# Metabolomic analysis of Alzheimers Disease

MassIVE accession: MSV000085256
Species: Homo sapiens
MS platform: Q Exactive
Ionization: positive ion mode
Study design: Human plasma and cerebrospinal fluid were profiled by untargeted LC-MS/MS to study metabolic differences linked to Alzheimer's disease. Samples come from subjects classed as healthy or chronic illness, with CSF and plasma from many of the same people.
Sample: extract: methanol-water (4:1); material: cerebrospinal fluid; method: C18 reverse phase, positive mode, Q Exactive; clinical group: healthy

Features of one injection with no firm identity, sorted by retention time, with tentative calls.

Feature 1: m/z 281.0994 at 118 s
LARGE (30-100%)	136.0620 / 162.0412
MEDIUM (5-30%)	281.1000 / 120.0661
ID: Fragments: 162.0412 C6H4N5O+, 120.0661 C4H10NO3+. Tentatively 3-hydroxy-2-(7H-purin-6-ylcarbamoylamino)butanoic acid, CC(O)C(NC(=O)Nc1ncnc2nc[nH]c12)C(=O)O (C10H12N6O4, [M+H]+). Estimated probability 0.66.
Candidates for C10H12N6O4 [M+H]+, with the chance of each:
66% 3-hydroxy-2-(7H-purin-6-ylcarbamoylamino)butanoic acid, CC(O)C(NC(=O)Nc1ncnc2nc[nH]c12)C(=O)O
34% something else

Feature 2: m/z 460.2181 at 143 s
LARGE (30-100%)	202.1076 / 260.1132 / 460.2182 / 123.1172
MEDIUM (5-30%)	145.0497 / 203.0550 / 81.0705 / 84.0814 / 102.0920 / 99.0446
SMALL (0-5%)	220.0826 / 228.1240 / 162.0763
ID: Tentative composition C21H34NO10+. Estimated probability 0.58.
Candidates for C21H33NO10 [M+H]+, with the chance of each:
11% CC1(C)CC(OC(=O)CCC(=O)O)CC(C)(C)N1CCOC(=O)CCC(=O)OCC(=O)O (in silico)
89% something else

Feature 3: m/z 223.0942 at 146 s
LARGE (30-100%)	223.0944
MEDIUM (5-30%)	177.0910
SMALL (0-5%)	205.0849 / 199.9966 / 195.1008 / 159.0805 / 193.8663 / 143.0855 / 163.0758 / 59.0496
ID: Main product ions: 205.0849 C10H14NaO3+, 195.1008 C9H16NaO3+. Tentative composition C10H16NaO4+.

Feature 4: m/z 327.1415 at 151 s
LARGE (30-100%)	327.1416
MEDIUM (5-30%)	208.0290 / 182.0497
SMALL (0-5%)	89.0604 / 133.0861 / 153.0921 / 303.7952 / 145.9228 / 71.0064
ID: Fragments with one fitting formula: 153.0921 C9H13O2+, 133.0861 C6H13O3+, 89.0604 C4H9O2+. Commonly read as 89.0604 (polyethylene glycol unit), though other structures fit.

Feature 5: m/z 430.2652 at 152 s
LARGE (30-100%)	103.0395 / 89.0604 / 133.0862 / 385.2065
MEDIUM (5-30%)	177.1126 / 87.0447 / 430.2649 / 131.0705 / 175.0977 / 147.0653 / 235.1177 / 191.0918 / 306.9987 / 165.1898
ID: Tentatively CCOC(=O)COCCOCCOCCOCCOCCOCCOCCO (C18H36O10, [M+NH4]+). Class: Carboxylic acids and derivatives. Estimated probability 0.68.
Candidates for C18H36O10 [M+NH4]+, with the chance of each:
68% CCOC(=O)COCCOCCOCCOCCOCCOCCOCCO
5% COC(=O)CCOCCOCCOCCOCCOCCOCCOCCO
27% something else

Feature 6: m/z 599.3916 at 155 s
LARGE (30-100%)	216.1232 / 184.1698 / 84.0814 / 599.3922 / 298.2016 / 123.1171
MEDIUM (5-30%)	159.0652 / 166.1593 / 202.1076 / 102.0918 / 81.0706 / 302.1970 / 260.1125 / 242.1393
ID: Peaks explained: 298.2016 C16H28NO4+, 216.1232 C10H18NO4+, 184.1698 C11H22NO+, 166.1593 C11H20N+, 159.0652 C7H11O4+, 84.0814 C5H10N+. Tentative composition C31H55N2O9+. Estimated probability 0.67.

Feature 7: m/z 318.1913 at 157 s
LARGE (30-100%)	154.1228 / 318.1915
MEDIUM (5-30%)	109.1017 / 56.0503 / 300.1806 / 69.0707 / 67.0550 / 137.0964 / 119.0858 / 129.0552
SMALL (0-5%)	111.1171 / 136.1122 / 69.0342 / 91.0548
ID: Tentative composition C15H28NO6+. The call may need more than this one scan. Estimated probability 0.70.

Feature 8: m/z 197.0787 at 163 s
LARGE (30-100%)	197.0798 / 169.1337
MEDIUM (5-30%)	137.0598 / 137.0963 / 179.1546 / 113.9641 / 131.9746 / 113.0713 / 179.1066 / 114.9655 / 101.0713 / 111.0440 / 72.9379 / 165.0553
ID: Fragments with one fitting formula: 101.0713 C4H9N2O+.

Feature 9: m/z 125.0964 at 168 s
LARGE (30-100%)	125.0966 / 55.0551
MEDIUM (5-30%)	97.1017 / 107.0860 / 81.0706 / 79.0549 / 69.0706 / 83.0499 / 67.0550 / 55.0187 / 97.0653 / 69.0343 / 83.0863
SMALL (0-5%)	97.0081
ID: Fragment formulas: 97.1017 C7H13+, 55.0551 C4H7+. Likely formula C8H12O ([M+H]+, ion C8H13O+). Estimated probability 0.77.

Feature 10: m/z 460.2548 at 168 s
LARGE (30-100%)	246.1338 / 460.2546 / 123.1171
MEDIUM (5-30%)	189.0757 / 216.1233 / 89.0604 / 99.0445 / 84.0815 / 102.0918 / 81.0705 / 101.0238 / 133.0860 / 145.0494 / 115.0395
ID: Main product ions: 246.1338 C11H20NO5+, 216.1233 C10H18NO4+, 189.0757 C8H13O5+, 89.0604 C4H9O2+. Likely formula C22H37NO9 ([M+H]+, ion C22H38NO9+). Estimated probability 0.86.
Candidates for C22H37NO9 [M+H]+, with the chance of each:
20% COC(=O)CCC(=O)OC1CC(C)(C)N(CCOC(=O)CCC(=O)OCCO)C(C)(C)C1 (in silico)
80% something else

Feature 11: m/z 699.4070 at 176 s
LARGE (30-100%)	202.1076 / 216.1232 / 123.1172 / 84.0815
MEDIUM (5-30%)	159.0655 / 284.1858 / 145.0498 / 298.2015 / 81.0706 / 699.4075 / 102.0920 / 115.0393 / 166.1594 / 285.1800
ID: Fragments with one fitting formula: 166.1594 C11H20N+, 115.0393 C5H7O3+, 102.0920 C5H12NO+, 84.0815 C5H10N+, 81.0706 C6H9+. Commonly read as 84.0815 (lysine or pipecolate immonium), though other structures fit.

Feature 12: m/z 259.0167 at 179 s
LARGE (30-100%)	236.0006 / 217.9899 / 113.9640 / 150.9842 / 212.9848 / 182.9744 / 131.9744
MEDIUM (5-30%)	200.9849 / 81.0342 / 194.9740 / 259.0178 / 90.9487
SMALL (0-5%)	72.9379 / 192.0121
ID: Reads as inorganic or metal-containing ion. Estimated probability 0.80.

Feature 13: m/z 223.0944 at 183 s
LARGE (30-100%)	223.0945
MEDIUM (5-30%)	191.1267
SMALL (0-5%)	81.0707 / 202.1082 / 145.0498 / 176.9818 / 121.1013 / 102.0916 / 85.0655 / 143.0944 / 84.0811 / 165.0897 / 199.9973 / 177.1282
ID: Fragments with one fitting formula: 102.0916 C5H12NO+, 85.0655 C5H9O+, 84.0811 C5H10N+, 81.0707 C6H9+. Commonly read as 84.0811 (lysine or pipecolate immonium), though other structures fit.

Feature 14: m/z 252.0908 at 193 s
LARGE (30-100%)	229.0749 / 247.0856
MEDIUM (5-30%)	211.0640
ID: Reads as metal adduct ion. Estimated probability 0.65.

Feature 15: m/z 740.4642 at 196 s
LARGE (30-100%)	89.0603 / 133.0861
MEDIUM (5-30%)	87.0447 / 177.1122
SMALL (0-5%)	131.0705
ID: [M+NH4]+ of C32H66O17, probably HO-PEG16-OH, OCCOCCOCCOCCOCCOCCOCCOCCOCCOCCOCCOCCOCCOCCOCCOCCO. Class: Organooxygen compounds. Estimated probability 0.84.
Candidates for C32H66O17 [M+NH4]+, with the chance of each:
84% HO-PEG16-OH, OCCOCCOCCOCCOCCOCCOCCOCCOCCOCCOCCOCCOCCOCCOCCOCCO
16% something else

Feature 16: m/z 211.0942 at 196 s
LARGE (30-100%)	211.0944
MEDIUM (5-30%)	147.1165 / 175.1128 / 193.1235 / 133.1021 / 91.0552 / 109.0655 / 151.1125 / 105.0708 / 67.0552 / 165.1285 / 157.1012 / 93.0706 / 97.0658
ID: Main product ions: 109.0655 C7H9O+, 105.0708 C8H9+, 91.0552 C7H7+. Likely formula C9H16O4 ([M+Na]+, ion C9H16NaO4+). Estimated probability 0.71.
Candidates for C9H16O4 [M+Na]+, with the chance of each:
8% Azelaic acid, O=C(O)CCCCCCCC(=O)O
4% Suberic acid monomethyl ester, COC(=O)CCCCCCC(=O)O
88% something else

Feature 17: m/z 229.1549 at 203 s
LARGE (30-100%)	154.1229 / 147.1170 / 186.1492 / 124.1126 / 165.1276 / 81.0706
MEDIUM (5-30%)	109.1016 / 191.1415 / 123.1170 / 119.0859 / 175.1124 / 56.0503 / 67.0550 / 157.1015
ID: Tentative composition C11H21N2O3+. The call may need more than this one scan. Estimated probability 0.75.
Candidates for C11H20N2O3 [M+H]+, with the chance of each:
19% Desthiobiotin methyl ester, COC(=O)CCCCCC1NC(=O)NC1C
81% something else

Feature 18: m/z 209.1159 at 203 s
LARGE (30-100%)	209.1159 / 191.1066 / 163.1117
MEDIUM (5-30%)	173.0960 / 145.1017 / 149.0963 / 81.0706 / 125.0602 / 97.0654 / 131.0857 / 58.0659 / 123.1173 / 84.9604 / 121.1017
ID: Precursor loses H2O to 191.1066, 2 H2O to 173.0960, CH2O2 to 163.1117, C2H4O2 to 149.0963. Fragments with one fitting formula: 149.0963 C10H13O+, 145.1017 C11H13+, 131.0857 C10H11+, 125.0602 C7H9O2+, 97.0654 C6H9O+, 81.0706 C6H9+, 58.0659 C3H8N+.

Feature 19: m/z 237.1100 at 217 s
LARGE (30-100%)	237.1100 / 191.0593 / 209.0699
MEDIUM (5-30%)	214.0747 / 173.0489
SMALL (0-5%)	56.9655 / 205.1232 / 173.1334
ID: Composition C11H18NaO4+; not identified further. Another ion of the same compound would help confirm this.

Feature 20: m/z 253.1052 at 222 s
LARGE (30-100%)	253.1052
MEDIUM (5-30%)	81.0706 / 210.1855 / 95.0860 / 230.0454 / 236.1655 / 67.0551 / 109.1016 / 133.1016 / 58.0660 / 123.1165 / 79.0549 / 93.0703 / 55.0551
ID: Tentative composition C11H18NaO5+. Another ion of the same compound would help confirm this. Estimated probability 0.62.

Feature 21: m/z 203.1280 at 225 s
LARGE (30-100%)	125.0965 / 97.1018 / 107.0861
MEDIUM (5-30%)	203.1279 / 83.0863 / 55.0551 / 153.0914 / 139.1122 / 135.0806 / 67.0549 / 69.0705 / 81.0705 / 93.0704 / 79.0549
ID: Main product ions: 125.0965 C8H13O+, 97.1018 C7H13+. Tentatively COC(=O)CCCCCCCC(=O)O (C10H18O4, [M+H]+). Estimated probability 0.64.
Candidates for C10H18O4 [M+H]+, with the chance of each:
64% COC(=O)CCCCCCCC(=O)O
9% Sebacic acid, O=C(O)CCCCCCCCC(=O)O
27% something else

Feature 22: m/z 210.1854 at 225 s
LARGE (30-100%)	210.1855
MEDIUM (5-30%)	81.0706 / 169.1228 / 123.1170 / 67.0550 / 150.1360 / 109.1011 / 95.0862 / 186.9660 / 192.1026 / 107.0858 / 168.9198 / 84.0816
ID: Likely formula C13H23NO ([M+H]+, ion C13H24NO+). Estimated probability 0.74.
Candidates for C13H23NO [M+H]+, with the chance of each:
11% SW-B, CCCCC(C)C=C(C)C=C(C)C(N)=O
7% Labienoxime, C=CC(C)=CCC(C)(C)C(=NO)C(C)C
4% 3-amino-1-(2,6,6-trimethylcyclohex-3-en-1-yl)butan-1-one, CC(N)CC(=O)C1C(C)C=CCC1(C)C
78% something else

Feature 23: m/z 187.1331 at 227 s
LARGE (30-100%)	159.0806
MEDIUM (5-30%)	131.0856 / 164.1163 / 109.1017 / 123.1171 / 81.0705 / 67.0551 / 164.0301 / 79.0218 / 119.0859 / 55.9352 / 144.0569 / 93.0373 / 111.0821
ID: Likely formula C10H18O3 ([M+H]+, ion C10H19O3+).

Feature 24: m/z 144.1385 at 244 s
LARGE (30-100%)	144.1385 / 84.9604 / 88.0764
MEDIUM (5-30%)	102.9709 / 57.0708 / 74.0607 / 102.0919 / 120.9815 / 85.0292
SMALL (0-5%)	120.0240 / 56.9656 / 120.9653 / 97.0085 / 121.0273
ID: Fragment formulas: 88.0764 C4H10NO+, 74.0607 C3H8NO+, 57.0708 C4H9+. Likely formula C8H17NO ([M+H]+, ion C8H18NO+).

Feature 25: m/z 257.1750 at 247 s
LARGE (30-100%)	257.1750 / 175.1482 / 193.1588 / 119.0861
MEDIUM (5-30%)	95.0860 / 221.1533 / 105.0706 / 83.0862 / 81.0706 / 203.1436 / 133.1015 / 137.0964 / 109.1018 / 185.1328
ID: Likely formula C14H24O4 ([M+H]+, ion C14H25O4+). Class: Fatty Acyls. Estimated probability 0.94.

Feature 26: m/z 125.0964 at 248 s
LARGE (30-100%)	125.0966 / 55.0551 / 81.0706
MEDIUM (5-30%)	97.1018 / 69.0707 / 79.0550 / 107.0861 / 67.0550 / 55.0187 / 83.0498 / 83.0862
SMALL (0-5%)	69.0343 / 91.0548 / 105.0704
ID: Likely formula C8H12O ([M+H]+, ion C8H13O+). Estimated probability 0.79.

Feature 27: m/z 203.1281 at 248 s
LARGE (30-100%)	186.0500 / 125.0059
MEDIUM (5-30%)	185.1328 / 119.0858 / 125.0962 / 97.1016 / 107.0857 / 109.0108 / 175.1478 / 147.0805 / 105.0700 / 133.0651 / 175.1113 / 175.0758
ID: Tentative composition C10H19O4+. The call may need more than this one scan.

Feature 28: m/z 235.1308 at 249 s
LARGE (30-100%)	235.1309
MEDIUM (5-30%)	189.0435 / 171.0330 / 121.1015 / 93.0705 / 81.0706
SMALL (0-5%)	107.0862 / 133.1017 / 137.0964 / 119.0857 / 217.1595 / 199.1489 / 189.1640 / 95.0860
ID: Composition C12H20NaO3+; not identified further. Another ion of the same compound would help confirm this.

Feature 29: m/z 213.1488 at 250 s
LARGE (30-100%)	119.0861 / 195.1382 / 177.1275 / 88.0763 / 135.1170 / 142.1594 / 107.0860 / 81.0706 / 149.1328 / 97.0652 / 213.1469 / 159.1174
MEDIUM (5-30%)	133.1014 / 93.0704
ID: Likely formula C12H20O3 ([M+H]+, ion C12H21O3+). Estimated probability 0.84.
